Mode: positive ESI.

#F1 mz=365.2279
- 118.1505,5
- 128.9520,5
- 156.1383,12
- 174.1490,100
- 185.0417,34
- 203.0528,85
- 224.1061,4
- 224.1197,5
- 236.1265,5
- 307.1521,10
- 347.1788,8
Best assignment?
Low-mass fragments fit 174.1490 C9H20NO2+, 156.1383 C9H18NO+. tR 275 s.

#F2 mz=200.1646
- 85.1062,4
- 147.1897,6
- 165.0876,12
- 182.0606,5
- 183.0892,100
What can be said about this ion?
Ion formula C11H22NO2+; adduct and structure open. A better scan would help confirm this. Some main peaks are unassigned, so the spectrum may be mixed. tR 280 s.

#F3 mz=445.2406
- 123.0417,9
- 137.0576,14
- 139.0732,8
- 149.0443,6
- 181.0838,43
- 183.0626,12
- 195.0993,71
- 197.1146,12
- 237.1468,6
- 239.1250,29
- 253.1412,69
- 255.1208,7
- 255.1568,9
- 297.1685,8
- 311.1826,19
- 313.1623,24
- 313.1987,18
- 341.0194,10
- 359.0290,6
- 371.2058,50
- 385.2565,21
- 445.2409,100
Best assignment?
Ion formula probably C20H38NaO9+. tR 280 s.
Peak assignments: m/z 445.2409 precursor; m/z 371.2058 C19H31O7+ (loss of CH7NaO2); m/z 313.1987 C15H30NaO5+; m/z 313.1623 C14H26NaO6+; m/z 311.1826 C15H28NaO5+; m/z 255.1568 C12H24NaO4+; m/z 255.1208 C11H20NaO5+; m/z 253.1412 C12H22NaO4+; m/z 239.1250 C11H20NaO4+; m/z 237.1468 C12H22NaO3+; m/z 197.1146 C9H18NaO3+; m/z 195.0993 C9H16NaO3+; m/z 183.0626 C7H12NaO4+; m/z 181.0838 C8H14NaO3+; m/z 149.0443 C5H9O5+; m/z 139.0732 C6H12NaO2+; m/z 137.0576 C6H10NaO2+; m/z 123.0417 C5H8NaO2+

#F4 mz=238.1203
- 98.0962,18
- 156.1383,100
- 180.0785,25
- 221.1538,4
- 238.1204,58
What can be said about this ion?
Low-mass fragments fit 156.1383 C9H18NO+, 98.0962 C6H12N+. Ranked ion formulas (unconfirmed): C9H21NO4P+, score 0.17. tR 287 s.

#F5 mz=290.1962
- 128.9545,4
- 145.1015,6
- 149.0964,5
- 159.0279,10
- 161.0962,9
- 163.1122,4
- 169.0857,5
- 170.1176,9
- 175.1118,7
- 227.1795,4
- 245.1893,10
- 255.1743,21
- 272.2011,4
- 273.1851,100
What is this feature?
Low-mass fragments fit 170.1176 C9H16NO2+. tR 289 s.

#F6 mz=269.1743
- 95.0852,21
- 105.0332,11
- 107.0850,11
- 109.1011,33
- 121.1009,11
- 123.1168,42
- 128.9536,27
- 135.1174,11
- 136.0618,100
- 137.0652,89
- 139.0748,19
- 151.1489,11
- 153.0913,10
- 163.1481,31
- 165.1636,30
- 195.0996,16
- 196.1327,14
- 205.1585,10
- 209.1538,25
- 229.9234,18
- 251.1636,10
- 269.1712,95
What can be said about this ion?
Precursor loses C2H4O2 to 209.1538, C6H10O4 to 123.1168. Low-mass fragments fit 165.1636 C12H21+, 163.1481 C12H19+, 153.0913 C9H13O2+, 135.1174 C10H15+, 123.1168 C9H15+, 121.1009 C9H13+, 109.1011 C8H13+, 107.0850 C8H11+, 95.0852 C7H11+. tR 293 s.

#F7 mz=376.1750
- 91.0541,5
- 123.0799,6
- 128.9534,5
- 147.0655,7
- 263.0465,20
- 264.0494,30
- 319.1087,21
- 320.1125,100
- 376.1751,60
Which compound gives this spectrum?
Ion formula probably C20H26NO6+. A better scan would help confirm this. tR 300 s.
Peak assignments: m/z 376.1751 precursor; m/z 320.1125 C16H18NO6+ (loss of C4H8); m/z 264.0494 C12H10NO6+; m/z 147.0655 C6H11O4+; m/z 123.0799 C8H11O+; m/z 91.0541 C7H7+

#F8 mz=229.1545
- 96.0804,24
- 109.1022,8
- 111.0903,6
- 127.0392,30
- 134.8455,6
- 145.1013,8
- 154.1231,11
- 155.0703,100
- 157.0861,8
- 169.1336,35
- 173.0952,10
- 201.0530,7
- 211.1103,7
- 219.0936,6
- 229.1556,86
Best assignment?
Ion formula C11H21N2O3+; adduct and structure open. A better scan would help confirm this. tR 309 s.
Peak assignments: m/z 229.1556 precursor; m/z 169.1336 C9H17N2O+ (loss of C2H4O2); m/z 157.0861 C8H13O3+ (loss of C3H8N2); m/z 155.0703 C8H11O3+ (loss of C3H10N2); m/z 154.1231 C9H16NO+ (loss of C2H5NO2); m/z 127.0392 C6H7O3+; m/z 96.0804 C6H10N+

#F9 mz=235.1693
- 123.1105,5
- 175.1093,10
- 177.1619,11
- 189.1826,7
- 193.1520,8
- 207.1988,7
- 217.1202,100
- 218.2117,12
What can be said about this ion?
Ion formula probably C15H23O2+. A better scan would help confirm this. Some main peaks are unassigned, so the spectrum may be mixed. tR 322 s.

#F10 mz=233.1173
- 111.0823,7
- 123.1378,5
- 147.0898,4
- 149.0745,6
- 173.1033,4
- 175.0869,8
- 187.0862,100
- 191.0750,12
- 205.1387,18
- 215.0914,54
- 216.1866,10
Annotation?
Ion formula C14H17O3+; adduct and structure open. A better scan would help confirm this. Some main peaks are unassigned, so the spectrum may be mixed. tR 332 s.

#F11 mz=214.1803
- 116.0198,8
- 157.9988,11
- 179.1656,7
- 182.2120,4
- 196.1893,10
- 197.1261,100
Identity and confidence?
Ion formula probably C12H24NO2+. A better scan would help confirm this. Some main peaks are unassigned, so the spectrum may be mixed. tR 338 s.

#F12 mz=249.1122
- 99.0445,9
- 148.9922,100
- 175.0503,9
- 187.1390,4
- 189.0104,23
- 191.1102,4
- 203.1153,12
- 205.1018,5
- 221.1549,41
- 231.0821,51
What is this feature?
Ion formula C14H17O4+; adduct and structure open. A better scan would help confirm this. Some main peaks are unassigned, so the spectrum may be mixed. tR 340 s.

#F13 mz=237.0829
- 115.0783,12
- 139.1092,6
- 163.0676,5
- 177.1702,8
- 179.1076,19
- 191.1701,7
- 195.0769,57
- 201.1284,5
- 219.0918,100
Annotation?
Likely calcium adduct ion: CaC8H21O3S+. A better scan would help confirm this. tR 358 s.

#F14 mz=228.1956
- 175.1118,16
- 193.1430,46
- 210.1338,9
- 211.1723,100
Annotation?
Ion formula C13H26NO2+; adduct and structure open. A better scan would help confirm this. tR 373 s.

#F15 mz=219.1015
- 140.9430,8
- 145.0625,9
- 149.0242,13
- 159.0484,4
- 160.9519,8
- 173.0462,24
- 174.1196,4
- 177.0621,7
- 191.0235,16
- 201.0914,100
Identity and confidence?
Ion formula probably C13H15O3+. tR 376 s.
Peak assignments: m/z 201.0914 C13H13O2+ (loss of H2O); m/z 149.0242 C8H5O3+ (loss of C5H10)

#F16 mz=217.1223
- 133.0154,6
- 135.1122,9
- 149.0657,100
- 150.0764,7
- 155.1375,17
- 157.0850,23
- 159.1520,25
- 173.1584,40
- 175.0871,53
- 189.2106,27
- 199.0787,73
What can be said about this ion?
Ion formula C14H17O2+; adduct and structure open. A better scan would help confirm this. Some main peaks are unassigned, so the spectrum may be mixed. tR 377 s.

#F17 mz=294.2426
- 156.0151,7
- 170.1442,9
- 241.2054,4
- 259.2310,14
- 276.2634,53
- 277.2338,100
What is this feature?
Ion formula C18H32NO2+; adduct and structure open. A better scan would help confirm this. Some main peaks are unassigned, so the spectrum may be mixed. tR 383 s.

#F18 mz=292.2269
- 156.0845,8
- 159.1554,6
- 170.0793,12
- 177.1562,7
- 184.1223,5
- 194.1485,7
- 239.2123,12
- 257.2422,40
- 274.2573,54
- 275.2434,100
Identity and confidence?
Ion formula probably C18H30NO2+. Some main peaks are unassigned, so the spectrum may be mixed. tR 403 s.

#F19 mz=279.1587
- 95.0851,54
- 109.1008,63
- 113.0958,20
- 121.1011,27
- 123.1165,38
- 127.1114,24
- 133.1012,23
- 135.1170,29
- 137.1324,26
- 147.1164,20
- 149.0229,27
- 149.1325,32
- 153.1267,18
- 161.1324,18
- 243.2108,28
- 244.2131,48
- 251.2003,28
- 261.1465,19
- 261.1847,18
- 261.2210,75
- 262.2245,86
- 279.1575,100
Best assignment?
Ion formula C16H23O4+; adduct and structure open. tR 411 s.
Peak assignments: m/z 279.1575 precursor; m/z 161.1324 C12H17+; m/z 153.1267 C10H17O+; m/z 149.1325 C11H17+; m/z 149.0229 C8H5O3+; m/z 147.1164 C11H15+; m/z 137.1324 C10H17+; m/z 135.1170 C10H15+; m/z 133.1012 C10H13+; m/z 127.1114 C8H15O+; m/z 123.1165 C9H15+; m/z 121.1011 C9H13+; m/z 113.0958 C7H13O+; m/z 109.1008 C8H13+; m/z 95.0851 C7H11+

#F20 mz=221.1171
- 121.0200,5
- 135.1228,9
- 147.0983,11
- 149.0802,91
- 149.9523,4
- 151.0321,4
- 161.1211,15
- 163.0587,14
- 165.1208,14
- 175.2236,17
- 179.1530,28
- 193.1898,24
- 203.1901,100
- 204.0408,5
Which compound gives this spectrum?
Ion formula C13H17O3+; adduct and structure open. A better scan would help confirm this. Some main peaks are unassigned, so the spectrum may be mixed. tR 418 s.

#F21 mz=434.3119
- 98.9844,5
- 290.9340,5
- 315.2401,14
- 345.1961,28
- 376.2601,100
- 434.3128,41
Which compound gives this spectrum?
C23H40N5O3+; most likely C23H39N5O3 as [M+H]+. No structure assigned. A better scan would help confirm this. tR 424 s.
Peak assignments: m/z 434.3128 precursor; m/z 376.2601 C21H34N3O3+ (loss of C2H6N2); m/z 315.2401 C15H31N4O3+

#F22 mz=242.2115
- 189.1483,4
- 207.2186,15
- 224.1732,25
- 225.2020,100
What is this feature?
Ion formula probably C14H28NO2+. Some main peaks are unassigned, so the spectrum may be mixed. tR 473 s.

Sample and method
Source: Homo sapiens
MS platform: LTQ Orbitrap Velos
Preparation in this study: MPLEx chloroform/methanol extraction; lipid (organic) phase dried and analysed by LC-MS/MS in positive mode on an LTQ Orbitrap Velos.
This injection: time: 3 hours; method: lipidomics, positive mode; treatment: icMERS-CoV infection; material: Calu-3 2B4 cells
Study: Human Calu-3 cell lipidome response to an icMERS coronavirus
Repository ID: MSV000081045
